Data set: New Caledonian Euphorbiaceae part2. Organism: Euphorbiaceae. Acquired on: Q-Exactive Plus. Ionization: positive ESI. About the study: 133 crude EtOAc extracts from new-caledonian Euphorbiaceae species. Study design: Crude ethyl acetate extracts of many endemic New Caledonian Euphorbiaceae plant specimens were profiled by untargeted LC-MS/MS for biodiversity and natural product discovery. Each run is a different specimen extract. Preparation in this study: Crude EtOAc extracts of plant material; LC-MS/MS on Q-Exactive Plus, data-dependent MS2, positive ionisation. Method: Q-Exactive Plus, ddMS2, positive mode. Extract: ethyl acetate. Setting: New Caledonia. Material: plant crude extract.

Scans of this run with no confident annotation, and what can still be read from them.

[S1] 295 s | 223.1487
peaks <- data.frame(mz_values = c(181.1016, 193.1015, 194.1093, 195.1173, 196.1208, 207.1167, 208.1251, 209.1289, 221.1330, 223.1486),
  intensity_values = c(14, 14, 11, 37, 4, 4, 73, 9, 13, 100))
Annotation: No formula scored well. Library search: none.

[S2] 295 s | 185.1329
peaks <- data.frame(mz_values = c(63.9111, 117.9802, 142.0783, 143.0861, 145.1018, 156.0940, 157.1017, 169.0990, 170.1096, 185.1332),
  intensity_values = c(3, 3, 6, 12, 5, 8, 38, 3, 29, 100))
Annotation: Fragments with one fitting formula: 157.1017 C12H13+, 143.0861 C11H11+. No formula scored well. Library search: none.

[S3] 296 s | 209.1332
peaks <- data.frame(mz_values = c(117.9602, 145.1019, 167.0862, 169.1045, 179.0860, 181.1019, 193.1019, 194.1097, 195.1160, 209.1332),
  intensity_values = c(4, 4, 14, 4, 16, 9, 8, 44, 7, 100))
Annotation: Fragments with one fitting formula: 167.0862 C13H11+. No formula scored well. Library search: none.

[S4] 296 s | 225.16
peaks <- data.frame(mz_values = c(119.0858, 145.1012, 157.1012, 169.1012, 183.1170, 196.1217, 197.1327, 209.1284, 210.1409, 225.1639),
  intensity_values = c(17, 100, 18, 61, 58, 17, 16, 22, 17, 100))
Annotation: Fragments with one fitting formula: 119.0858 C9H11+. No formula scored well. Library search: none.

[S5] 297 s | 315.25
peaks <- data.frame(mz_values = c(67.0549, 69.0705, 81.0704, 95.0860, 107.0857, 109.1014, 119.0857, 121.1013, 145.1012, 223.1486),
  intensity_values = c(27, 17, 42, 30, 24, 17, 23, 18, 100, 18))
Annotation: Fragments with one fitting formula: 109.1014 C8H13+, 107.0857 C8H11+, 95.0860 C7H11+, 81.0704 C6H9+, 69.0705 C5H9+, 67.0549 C5H7+. No formula scored well. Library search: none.

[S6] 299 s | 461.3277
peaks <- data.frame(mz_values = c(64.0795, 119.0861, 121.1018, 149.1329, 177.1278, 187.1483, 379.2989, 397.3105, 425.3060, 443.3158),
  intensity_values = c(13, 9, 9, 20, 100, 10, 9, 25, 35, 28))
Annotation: Fragments with one fitting formula: 119.0861 C9H11+. No formula scored well. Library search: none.

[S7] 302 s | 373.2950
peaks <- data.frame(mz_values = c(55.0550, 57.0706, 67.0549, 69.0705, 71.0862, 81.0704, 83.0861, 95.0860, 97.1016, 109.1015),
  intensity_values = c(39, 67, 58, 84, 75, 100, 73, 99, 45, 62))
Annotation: Fragments with one fitting formula: 109.1015 C8H13+, 97.1016 C7H13+, 95.0860 C7H11+, 83.0861 C6H11+, 81.0704 C6H9+, 71.0862 C5H11+, 69.0705 C5H9+, 67.0549 C5H7+. No formula scored well. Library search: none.

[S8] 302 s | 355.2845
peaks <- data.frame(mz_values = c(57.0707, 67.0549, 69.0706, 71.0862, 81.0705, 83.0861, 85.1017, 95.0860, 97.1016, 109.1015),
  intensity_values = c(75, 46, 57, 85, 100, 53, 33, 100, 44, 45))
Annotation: Fragments with one fitting formula: 109.1015 C8H13+, 97.1016 C7H13+, 95.0860 C7H11+, 85.1017 C6H13+, 83.0861 C6H11+, 81.0705 C6H9+, 71.0862 C5H11+, 69.0706 C5H9+, 67.0549 C5H7+. No formula scored well. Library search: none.

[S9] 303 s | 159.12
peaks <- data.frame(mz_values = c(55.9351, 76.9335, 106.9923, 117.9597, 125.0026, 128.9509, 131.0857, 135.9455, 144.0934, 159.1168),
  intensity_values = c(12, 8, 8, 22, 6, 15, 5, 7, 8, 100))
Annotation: No formula scored well. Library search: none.

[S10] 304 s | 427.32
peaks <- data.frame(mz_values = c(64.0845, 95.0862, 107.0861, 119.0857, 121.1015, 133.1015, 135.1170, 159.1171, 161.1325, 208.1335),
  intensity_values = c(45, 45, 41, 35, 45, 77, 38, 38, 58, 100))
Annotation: Fragments with one fitting formula: 119.0857 C9H11+, 107.0861 C8H11+, 95.0862 C7H11+. No formula scored well. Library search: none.

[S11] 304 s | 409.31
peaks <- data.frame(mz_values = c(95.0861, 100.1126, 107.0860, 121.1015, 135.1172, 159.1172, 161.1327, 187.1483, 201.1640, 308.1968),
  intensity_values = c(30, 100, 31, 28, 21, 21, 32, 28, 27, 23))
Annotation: Fragments with one fitting formula: 107.0860 C8H11+, 100.1126 C6H14N+, 95.0861 C7H11+. No formula scored well. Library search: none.

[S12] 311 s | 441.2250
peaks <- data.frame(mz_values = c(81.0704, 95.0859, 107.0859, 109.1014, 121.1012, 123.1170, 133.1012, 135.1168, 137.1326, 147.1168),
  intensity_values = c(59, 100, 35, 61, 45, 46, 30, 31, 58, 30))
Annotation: Fragments with one fitting formula: 137.1326 C10H17+, 109.1014 C8H13+, 107.0859 C8H11+, 95.0859 C7H11+, 81.0704 C6H9+. No formula scored well. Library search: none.

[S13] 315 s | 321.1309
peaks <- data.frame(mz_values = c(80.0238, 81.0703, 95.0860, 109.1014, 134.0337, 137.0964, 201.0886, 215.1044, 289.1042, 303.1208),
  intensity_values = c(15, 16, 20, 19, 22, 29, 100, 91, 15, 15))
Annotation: Fragments with one fitting formula: 137.0964 C9H13O+, 109.1014 C8H13+, 95.0860 C7H11+, 81.0703 C6H9+, 80.0238 C3H2N3+. No formula scored well. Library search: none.

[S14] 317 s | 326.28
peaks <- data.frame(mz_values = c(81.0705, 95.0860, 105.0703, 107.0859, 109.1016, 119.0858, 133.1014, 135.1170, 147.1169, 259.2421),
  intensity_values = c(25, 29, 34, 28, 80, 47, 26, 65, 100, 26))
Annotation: Fragments with one fitting formula: 119.0858 C9H11+, 109.1016 C8H13+, 107.0859 C8H11+, 105.0703 C8H9+, 95.0860 C7H11+, 81.0705 C6H9+. No formula scored well. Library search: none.

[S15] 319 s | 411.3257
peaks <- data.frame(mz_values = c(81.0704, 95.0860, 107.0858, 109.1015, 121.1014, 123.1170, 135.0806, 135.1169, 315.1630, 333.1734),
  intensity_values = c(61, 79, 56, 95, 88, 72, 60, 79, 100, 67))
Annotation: Fragments with one fitting formula: 135.0806 C9H11O+, 109.1015 C8H13+, 107.0858 C8H11+, 95.0860 C7H11+, 81.0704 C6H9+. No formula scored well. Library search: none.

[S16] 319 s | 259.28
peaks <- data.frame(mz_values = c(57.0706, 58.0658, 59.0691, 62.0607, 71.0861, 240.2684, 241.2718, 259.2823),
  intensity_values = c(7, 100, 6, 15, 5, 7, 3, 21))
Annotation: Fragments with one fitting formula: 58.0658 C3H8N+, 57.0706 C4H9+. No formula scored well. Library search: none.

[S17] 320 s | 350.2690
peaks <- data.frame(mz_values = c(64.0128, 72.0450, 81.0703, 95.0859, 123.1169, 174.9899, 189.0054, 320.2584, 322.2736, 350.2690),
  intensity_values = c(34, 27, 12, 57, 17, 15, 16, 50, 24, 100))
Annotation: Fragments with one fitting formula: 95.0859 C7H11+, 81.0703 C6H9+, 72.0450 C3H6NO+. No formula scored well. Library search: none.

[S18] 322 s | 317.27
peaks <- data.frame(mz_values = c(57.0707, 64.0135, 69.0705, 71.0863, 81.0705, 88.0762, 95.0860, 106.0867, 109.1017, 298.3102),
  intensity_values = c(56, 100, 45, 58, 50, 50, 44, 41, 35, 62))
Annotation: Fragments with one fitting formula: 109.1017 C8H13+, 106.0867 C4H12NO2+, 95.0860 C7H11+, 88.0762 C4H10NO+, 81.0705 C6H9+, 69.0705 C5H9+. No formula scored well. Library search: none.

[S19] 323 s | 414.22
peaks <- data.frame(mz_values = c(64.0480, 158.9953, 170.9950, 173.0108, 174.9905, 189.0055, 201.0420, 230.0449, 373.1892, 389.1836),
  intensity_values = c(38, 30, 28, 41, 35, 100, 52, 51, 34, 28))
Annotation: No formula scored well. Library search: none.

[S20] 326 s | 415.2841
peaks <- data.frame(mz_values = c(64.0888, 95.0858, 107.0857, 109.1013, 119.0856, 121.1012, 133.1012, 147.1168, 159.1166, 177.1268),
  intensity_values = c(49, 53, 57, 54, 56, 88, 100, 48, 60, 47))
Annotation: Fragments with one fitting formula: 119.0856 C9H11+, 109.1013 C8H13+, 107.0857 C8H11+, 95.0858 C7H11+. No formula scored well. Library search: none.

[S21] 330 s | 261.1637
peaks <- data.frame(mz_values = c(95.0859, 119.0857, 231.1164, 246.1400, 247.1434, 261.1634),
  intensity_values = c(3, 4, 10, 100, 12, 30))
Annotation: No formula scored well. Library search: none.

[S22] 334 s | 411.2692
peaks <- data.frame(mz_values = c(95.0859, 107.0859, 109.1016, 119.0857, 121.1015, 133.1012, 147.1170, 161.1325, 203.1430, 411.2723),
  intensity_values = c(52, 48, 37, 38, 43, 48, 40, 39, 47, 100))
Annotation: Fragments with one fitting formula: 119.0857 C9H11+, 109.1016 C8H13+, 107.0859 C8H11+, 95.0859 C7H11+. No formula scored well. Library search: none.

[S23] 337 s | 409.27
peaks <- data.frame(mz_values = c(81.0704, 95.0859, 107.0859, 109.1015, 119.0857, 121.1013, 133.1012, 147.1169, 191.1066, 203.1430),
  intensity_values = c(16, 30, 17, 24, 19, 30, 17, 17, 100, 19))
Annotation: Fragments with one fitting formula: 119.0857 C9H11+, 109.1015 C8H13+, 107.0859 C8H11+, 95.0859 C7H11+, 81.0704 C6H9+. No formula scored well. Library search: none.

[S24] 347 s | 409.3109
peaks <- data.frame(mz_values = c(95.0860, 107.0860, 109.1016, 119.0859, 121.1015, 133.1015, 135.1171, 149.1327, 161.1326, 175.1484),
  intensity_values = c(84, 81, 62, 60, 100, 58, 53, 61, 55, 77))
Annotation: Fragments with one fitting formula: 119.0859 C9H11+, 109.1016 C8H13+, 107.0860 C8H11+, 95.0860 C7H11+. No formula scored well. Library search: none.

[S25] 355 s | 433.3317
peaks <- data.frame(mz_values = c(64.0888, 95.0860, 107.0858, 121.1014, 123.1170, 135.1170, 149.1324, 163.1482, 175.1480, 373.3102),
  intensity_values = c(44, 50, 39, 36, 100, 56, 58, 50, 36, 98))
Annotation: Fragments with one fitting formula: 163.1482 C12H19+, 107.0858 C8H11+, 95.0860 C7H11+. No formula scored well. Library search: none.

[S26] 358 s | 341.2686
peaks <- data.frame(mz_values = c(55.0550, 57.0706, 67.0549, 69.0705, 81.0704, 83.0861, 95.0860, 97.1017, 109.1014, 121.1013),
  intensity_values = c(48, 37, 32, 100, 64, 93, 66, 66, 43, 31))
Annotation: Fragments with one fitting formula: 109.1014 C8H13+, 97.1017 C7H13+, 95.0860 C7H11+, 83.0861 C6H11+, 81.0704 C6H9+, 69.0705 C5H9+, 67.0549 C5H7+. No formula scored well. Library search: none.

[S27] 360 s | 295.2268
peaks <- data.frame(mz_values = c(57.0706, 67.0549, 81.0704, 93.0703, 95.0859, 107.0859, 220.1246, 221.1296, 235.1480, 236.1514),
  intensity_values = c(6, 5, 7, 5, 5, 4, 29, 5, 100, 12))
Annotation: Fragments with one fitting formula: 81.0704 C6H9+, 67.0549 C5H7+. No formula scored well. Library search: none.

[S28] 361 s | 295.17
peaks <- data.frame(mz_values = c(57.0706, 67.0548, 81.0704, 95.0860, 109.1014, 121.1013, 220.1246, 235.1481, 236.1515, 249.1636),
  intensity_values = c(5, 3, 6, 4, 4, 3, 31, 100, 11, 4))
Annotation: Fragments with one fitting formula: 81.0704 C6H9+. No formula scored well. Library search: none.

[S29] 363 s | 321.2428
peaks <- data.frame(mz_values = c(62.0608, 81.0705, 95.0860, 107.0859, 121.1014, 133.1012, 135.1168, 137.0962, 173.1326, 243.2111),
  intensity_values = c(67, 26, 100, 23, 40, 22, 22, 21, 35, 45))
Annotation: Fragments with one fitting formula: 173.1326 C13H17+, 137.0962 C9H13O+, 107.0859 C8H11+, 95.0860 C7H11+, 81.0705 C6H9+, 62.0608 C2H8NO+. No formula scored well. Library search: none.

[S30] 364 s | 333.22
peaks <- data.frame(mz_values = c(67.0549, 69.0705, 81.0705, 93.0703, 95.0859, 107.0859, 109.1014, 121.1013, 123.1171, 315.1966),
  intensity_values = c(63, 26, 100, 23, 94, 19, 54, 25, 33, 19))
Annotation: Fragments with one fitting formula: 109.1014 C8H13+, 107.0859 C8H11+, 95.0859 C7H11+, 93.0703 C7H9+, 81.0705 C6H9+, 69.0705 C5H9+, 67.0549 C5H7+. No formula scored well. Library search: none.
